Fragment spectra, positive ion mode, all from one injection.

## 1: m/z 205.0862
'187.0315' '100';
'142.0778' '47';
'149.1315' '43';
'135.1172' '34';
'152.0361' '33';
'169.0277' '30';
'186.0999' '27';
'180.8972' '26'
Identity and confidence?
Best ion formula, uncertain: C12H13O3+. A better scan would help confirm this. RT = 6.6 min

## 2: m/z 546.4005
'133.0863' '100';
'291.2325' '88' [C19H31O2+];
'247.2063' '55' [C17H27O+];
'165.0914' '47' [C10H13O2+];
'121.0650' '36' [C8H9O+];
'177.1125' '25';
'209.1177' '23' [C12H17O3+];
'403.2335' '17' [C20H35O8+];
'147.0809' '14' [C10H11O+];
'529.3745' '6' [C29H53O8+ (NH3 lost)];
'335.2592' '6';
'149.0964' '5' [C10H13O+];
'315.1811' '5' [C16H27O6+];
'191.1071' '5' [C12H15O2+];
'273.2221' '5' [C19H29O+];
'359.2074' '4' [C18H31O7+];
'163.1121' '3';
'221.1395' '3';
'211.1336' '3';
'167.1069' '3';
'289.2536' '2';
'131.0706' '2';
'271.1544' '2';
'193.1223' '2';
'135.0807' '2';
'317.2467' '2';
'175.0973' '2';
'245.1907' '1';
'235.1333' '1';
'93.0697' '1';
'253.1440' '1';
'119.0491' '1';
'207.1383' '1'
What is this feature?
[M+NH4]+ of C29H52O8; a weak lead is CCCCCCCCCc1ccc(OCCOCCOCCOCCOCCOCCOCCO)cc1 or something close to it. RT = 6.6 min.
Structure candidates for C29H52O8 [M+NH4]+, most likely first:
  0.21 CCCCCCCCCc1ccc(OCCOCCOCCOCCOCCOCCOCCO)cc1
  0.17 CCCCCCC(C)(C)c1ccc(OCCOCCOCCOCCOCCOCCOCCO)cc1
  0.62 something else

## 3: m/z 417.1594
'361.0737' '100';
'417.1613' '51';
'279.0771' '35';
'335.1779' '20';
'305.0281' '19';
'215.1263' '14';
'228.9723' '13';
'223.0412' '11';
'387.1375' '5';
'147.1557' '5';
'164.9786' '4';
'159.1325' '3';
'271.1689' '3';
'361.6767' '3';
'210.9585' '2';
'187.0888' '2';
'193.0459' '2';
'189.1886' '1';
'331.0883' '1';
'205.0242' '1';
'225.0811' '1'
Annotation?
Best ion formula, uncertain: C19H31O6P2+. A better scan would help confirm this. Some main peaks are unassigned, so the spectrum may be mixed. RT = 6.4 min

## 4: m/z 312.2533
'183.1019' '100' [C10H15O3+];
'121.0650' '34' [C8H9O+];
'165.0912' '16' [C10H13O2+];
'95.0490' '6' [C6H7O+];
'312.2545' '2' [C18H34NO3+ precursor];
'259.0027' '2';
'112.0043' '2';
'162.1454' '2'
Identity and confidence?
[M+NH4]+ of C18H30O3; best candidate, uncertain: NP-40, CC(C)(C)CC(C)(C)c1ccc(OCCOCCO)cc1. RT = 6.5 min.
Structure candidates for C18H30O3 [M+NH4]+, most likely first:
  0.50 NP-40, CC(C)(C)CC(C)(C)c1ccc(OCCOCCO)cc1
  0.50 something else

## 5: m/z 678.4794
'133.0863' '100' [C6H13O3+];
'291.2325' '81' [C19H31O2+];
'247.2063' '37' [C17H27O+];
'177.1125' '31' [C8H17O4+];
'165.0914' '18' [C10H13O2+];
'335.2591' '11' [C21H35O3+];
'121.0650' '11' [C8H9O+];
'131.0706' '10' [C6H11O3+];
'209.1176' '9' [C12H17O3+];
'147.0808' '9' [C10H11O+];
'661.4550' '9' [C35H65O11+ (NH3 lost)];
'273.2219' '9' [C19H29O+];
'175.0971' '7' [C8H15O4+];
'221.1391' '7' [C10H21O5+];
'191.1071' '6' [C12H15O2+];
'678.4804' '6' [C35H68NO11+ precursor];
'317.2478' '5' [C21H33O2+];
'535.3129' '4' [C26H47O11+];
'149.0964' '4' [C10H13O+];
'193.1226' '4' [C12H17O2+];
'211.1336' '4' [C12H19O3+];
'289.2534' '4';
'235.1337' '4';
'167.1070' '3';
'255.1599' '3';
'163.1122' '3';
'265.1652' '3';
'245.1902' '2';
'309.1920' '2';
'253.1439' '2';
'117.0914' '1';
'279.1602' '1';
'219.1234' '1';
'289.2170' '1';
'207.1384' '1';
'261.2224' '1'
What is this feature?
[M+NH4]+ of C35H64O11; a weak lead is CCCCCCCCCc1ccc(OCCOCCOCCOCCOCCOCCOCCOCCOCCOCCO)cc1 or something close to it. Likely class: Phenol ethers. RT = 6.4 min.
Structure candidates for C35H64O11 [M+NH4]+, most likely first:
  0.34 CCCCCCCCCc1ccc(OCCOCCOCCOCCOCCOCCOCCOCCOCCOCCO)cc1
  0.06 CC(C)CC(C)CC(C)c1ccc(OCCOCCOCCOCCOCCOCCOCCOCCOCCOCCO)cc1
  0.06 CCC(C)CCC(CC)c1ccc(OCCOCCOCCOCCOCCOCCOCCOCCOCCOCCO)cc1
  0.04 CCCCCCC(C)(C)c1ccc(OCCOCCOCCOCCOCCOCCOCCOCCOCCOCCO)cc1
  0.03 CC(C)CCCCCCc1ccc(OCCOCCOCCOCCOCCOCCOCCOCCOCCOCCO)cc1
  0.47 something else

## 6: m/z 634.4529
'133.0863' '100' [C6H13O3+];
'291.2326' '91' [C19H31O2+];
'247.2063' '60' [C17H27O+];
'165.0914' '28' [C10H13O2+];
'177.1125' '25' [C8H17O4+];
'121.0650' '22' [C8H9O+];
'147.0808' '16' [C10H11O+];
'209.1178' '11' [C12H17O3+];
'273.2220' '7' [C19H29O+];
'131.0706' '7' [C6H11O3+];
'149.0965' '7' [C10H13O+];
'335.2590' '6' [C21H35O3+];
'191.1071' '6' [C12H15O2+];
'163.1124' '5' [C11H15O+];
'175.0970' '4';
'221.1393' '4';
'193.1227' '4';
'289.2531' '4';
'211.1332' '3';
'317.2482' '3';
'491.2871' '2';
'167.1070' '2';
'135.0808' '2';
'235.1328' '2';
'617.4260' '2';
'207.1384' '2';
'245.1904' '2';
'255.1604' '2';
'261.2227' '1';
'119.0492' '1';
'117.0914' '1';
'265.1650' '1';
'163.0758' '1';
'403.2324' '1'
Best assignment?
[M+NH4]+ of C33H60O10; best candidate, uncertain: Nonoxynol-9, CCCCCCCCCc1ccc(OCCOCCOCCOCCOCCOCCOCCOCCOCCO)cc1. Likely class: Phenol ethers. RT = 6.5 min.
Structure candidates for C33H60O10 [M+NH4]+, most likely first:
  0.52 Nonoxynol-9, CCCCCCCCCc1ccc(OCCOCCOCCOCCOCCOCCOCCOCCOCCO)cc1
  0.07 CCC(C)CCC(CC)c1ccc(OCCOCCOCCOCCOCCOCCOCCOCCOCCO)cc1
  0.06 CCC(C)CC(C)(CC)c1ccc(OCCOCCOCCOCCOCCOCCOCCOCCOCCO)cc1
  0.05 CCCCCCC(C)(C)c1ccc(OCCOCCOCCOCCOCCOCCOCCOCCOCCO)cc1
  0.30 something else

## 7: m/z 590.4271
'133.0863' '100';
'291.2327' '90' [C19H31O2+];
'247.2064' '57' [C17H27O+];
'165.0915' '35' [C10H13O2+];
'121.0651' '27' [C8H9O+];
'177.1127' '25';
'209.1178' '15' [C12H17O3+];
'147.0809' '14' [C10H11O+];
'273.2221' '7' [C19H29O+];
'149.0965' '6' [C10H13O+];
'447.2605' '6' [C22H39O9+];
'335.2593' '6';
'191.1071' '5' [C12H15O2+];
'131.0707' '5' [C6H11O3+];
'163.1123' '5' [C11H15O+];
'573.4007' '4';
'221.1393' '3';
'289.2534' '3';
'167.1069' '3';
'175.0970' '3';
'193.1230' '3';
'211.1334' '3';
'359.2081' '2';
'315.1810' '2';
'317.2472' '2';
'235.1333' '2';
'135.0809' '2';
'403.2343' '2';
'245.1905' '1';
'207.1391' '1';
'255.1600' '1';
'271.1538' '1';
'117.0914' '1';
'265.1646' '1';
'93.0699' '1'
Which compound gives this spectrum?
[M+NH4]+ of C31H56O9; a weak lead is CCCCCCCCCc1ccc(OCCOCCOCCOCCOCCOCCOCCOCCO)cc1 or something close to it. RT = 6.5 min.
Structure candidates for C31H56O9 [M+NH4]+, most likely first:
  0.32 CCCCCCCCCc1ccc(OCCOCCOCCOCCOCCOCCOCCOCCO)cc1
  0.06 CCCCCCC(C)(C)c1ccc(OCCOCCOCCOCCOCCOCCOCCOCCO)cc1
  0.04 CCC(C)CCC(CC)c1ccc(OCCOCCOCCOCCOCCOCCOCCOCCO)cc1
  0.04 CCCCC(CCCC)c1ccc(OCCOCCOCCOCCOCCOCCOCCOCCO)cc1
  0.03 CCCCCC(C)(CC)c1ccc(OCCOCCOCCOCCOCCOCCOCCOCCO)cc1
  0.51 something else

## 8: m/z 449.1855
'117.0102' '100';
'243.0189' '85' [C6H13O6P2+];
'147.0210' '55' [C5H8O3P+];
'165.0315' '25' [C5H10O4P+];
'213.0082' '19' [C5H11O5P2+];
'417.1601' '19' [C19H31O6P2+ (CH4O lost)];
'361.0972' '15' [C15H23O6P2+ (C5H12O lost)];
'179.0472' '15' [C6H12O4P+];
'149.0366' '14' [C5H10O3P+];
'353.1888' '9' [C19H30O4P+ (CH5O3P lost)];
'97.0049' '7' [CH6O3P+];
'215.0834' '7' [C10H16O3P+];
'449.1869' '7' [C20H35O7P2+ precursor];
'197.0580' '7';
'159.0210' '6' [C6H8O3P+];
'323.1774' '6' [C18H28O3P+];
'210.9925' '6' [C5H9O5P2+];
'387.1492' '6' [C18H29O5P2+ (C2H6O2 lost)];
'371.1988' '5';
'211.0523' '5' [C10H12O3P+];
'331.0872' '4' [C14H21O5P2+];
'229.0032' '3';
'135.0211' '2';
'267.1154' '2';
'98.9842' '2';
'147.1178' '2';
'305.0345' '2';
'225.0081' '1';
'297.1257' '1';
'129.0107' '1';
'315.1370' '1';
'241.0638' '1'
Annotation?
Best ion formula, uncertain: C20H35O7P2+. RT = 6.3 min

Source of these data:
Source: Homo sapiens
Instrument: LTQ Velos ETD
This injection: clinical group: reference population (no known metabolic disease); method: lipidomics LC-MS/MS positive mode; material: cerebrospinal fluid
Dataset: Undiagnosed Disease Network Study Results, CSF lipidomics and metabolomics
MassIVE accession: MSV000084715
